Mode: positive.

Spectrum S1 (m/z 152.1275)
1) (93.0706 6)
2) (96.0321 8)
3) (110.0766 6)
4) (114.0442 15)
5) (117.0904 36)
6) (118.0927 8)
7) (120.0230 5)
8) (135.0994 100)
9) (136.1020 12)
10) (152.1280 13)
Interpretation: Mass differences fit H2O + NH3 to 117.0904. Retention 192 s.

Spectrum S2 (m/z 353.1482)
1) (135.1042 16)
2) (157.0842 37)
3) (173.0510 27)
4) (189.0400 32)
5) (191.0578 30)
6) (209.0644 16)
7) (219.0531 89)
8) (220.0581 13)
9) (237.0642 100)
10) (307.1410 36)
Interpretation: Tentative composition C20H21N2O4+. This scan alone may not settle the call. (p = 0.66). Retention 192 s.
Peak formulas, by exact mass: 237.0642 C14H9N2O2+

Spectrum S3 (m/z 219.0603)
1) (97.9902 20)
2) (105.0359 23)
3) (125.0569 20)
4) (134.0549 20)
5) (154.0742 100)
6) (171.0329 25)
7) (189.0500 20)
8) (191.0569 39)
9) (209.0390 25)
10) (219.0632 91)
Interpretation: Mass differences fit CH2O to 189.0500. Retention 194 s.

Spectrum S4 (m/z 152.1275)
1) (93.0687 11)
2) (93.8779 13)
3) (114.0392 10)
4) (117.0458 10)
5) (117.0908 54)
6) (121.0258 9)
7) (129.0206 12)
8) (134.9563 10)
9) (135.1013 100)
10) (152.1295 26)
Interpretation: C6H18NO3+; most likely C6H14O3 as [M+NH4]+. No structure assigned. This scan alone may not settle the call. (p = 0.75). Retention 199 s.
Peak formulas, by exact mass: 117.0908 C6H13O2+ (loss of H2O + NH3); 135.1013 C6H15O3+ (loss of NH3); 152.1295 C6H18NO3+ (precursor)
Candidates for C6H14O3 [M+NH4]+, with the chance of each: 1,1'-oxydi-2-propanol, CC(O)COCC(C)O 12%; poly(propylene glycol) macromolecule, CC(O)COC(C)CO 9%; 3-(3-hydroxypropoxy)propan-1-ol, OCCCOCCCO 5%; something else 74%

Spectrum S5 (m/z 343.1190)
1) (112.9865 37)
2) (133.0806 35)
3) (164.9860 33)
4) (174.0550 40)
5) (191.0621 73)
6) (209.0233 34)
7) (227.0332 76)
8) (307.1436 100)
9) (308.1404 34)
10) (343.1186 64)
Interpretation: Mass differences fit HCl to 307.1436. Retention 199 s.

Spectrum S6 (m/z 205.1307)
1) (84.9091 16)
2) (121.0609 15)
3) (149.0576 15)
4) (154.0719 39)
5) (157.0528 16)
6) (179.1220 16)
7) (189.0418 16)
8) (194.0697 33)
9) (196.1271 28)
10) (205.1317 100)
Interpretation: Tentative composition C10H18N2NaO+. This scan alone may not settle the call. Much of the strong signal is not assigned to this ion. Retention 201 s.

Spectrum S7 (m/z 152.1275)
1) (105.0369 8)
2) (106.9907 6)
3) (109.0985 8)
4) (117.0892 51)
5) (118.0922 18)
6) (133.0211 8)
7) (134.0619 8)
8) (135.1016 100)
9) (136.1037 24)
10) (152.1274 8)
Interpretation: Mass differences fit NH3 to 135.1016, H2O + NH3 to 117.0892. Fragments with one fitting formula: 135.1016 C6H15O3+. Retention 203 s.

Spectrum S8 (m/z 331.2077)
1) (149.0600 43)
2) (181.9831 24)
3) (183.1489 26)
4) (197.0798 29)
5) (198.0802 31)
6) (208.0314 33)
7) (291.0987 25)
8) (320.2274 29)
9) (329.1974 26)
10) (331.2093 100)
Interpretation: Tentative composition C15H32NaO6+. Another ion of the same compound would help confirm this. Much of the strong signal is not assigned to this ion. Retention 203 s.

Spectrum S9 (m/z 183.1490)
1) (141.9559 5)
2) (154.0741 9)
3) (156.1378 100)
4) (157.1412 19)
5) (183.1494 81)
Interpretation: C10H19N2O+; most likely C10H18N2O as [M+H]+. No structure assigned. This scan alone may not settle the call. (p = 0.91). Retention 204 s.
Peak formulas, by exact mass: 156.1378 C9H18NO+ (loss of HCN); 183.1494 C10H19N2O+ (precursor)

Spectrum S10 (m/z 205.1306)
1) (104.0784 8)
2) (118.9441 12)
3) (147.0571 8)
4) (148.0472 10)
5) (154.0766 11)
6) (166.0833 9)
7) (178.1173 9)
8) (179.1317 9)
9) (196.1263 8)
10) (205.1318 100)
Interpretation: Tentative composition C10H18N2NaO+. This scan alone may not settle the call. Retention 204 s.

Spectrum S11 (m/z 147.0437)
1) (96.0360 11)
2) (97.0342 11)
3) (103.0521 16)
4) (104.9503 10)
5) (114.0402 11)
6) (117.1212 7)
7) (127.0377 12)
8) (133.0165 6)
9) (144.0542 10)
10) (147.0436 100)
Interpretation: Tentative composition C9H7O2+. This scan alone may not settle the call. Retention 204 s.

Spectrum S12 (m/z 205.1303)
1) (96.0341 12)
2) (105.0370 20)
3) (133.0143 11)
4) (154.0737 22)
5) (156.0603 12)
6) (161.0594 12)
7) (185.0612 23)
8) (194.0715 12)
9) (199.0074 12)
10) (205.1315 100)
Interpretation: Tentative composition C10H18N2NaO+. This scan alone may not settle the call. Much of the strong signal is not assigned to this ion. Retention 206 s.

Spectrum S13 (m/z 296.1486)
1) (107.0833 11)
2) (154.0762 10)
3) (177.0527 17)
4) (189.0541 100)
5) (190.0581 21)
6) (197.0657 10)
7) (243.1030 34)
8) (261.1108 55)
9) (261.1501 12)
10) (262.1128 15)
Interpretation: Composition C15H22NO5+; not identified further. Much of the strong signal is not assigned to this ion. Retention 208 s.

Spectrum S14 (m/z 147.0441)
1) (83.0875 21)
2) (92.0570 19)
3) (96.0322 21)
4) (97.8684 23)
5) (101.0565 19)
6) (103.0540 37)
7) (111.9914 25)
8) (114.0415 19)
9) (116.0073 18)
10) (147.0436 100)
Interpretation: Tentative composition C9H7O2+. Retention 212 s.

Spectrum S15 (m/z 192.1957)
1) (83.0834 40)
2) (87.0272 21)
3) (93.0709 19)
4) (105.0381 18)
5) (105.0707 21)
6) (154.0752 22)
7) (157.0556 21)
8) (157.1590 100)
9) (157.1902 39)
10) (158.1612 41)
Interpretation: Mass differences fit H2O + NH3 to 157.1590. Retention 213 s.

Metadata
Study organism: Homo sapiens
Acquired on: maXis
This injection: material: personal beauty product; method: UPLC-Q-TOF maXis positive mode
Study: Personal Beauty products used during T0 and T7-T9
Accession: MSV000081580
